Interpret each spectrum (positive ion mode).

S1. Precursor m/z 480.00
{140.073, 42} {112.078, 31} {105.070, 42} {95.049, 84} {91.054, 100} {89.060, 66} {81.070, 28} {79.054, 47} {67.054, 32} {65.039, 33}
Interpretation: Likely inorganic or metal-containing ion. This scan alone may not settle the call. Confidence 0.78. It comes off at 6.2 min.

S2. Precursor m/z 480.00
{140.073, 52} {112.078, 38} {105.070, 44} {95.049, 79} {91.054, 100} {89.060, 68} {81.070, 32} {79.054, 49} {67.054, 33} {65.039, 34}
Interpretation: Likely inorganic or metal-containing ion. This scan alone may not settle the call. Confidence 0.78. It comes off at 6.2 min.

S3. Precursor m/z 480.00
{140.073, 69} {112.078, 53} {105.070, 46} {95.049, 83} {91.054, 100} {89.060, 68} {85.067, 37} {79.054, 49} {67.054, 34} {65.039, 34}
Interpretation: Likely inorganic or metal-containing ion. This scan alone may not settle the call. Confidence 0.78. It comes off at 6.2 min.

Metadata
Source given for the study: Water
Method: in-house method, reversed-phase LC-HRMS
Material: river water passive sampler extract
Tags: Network
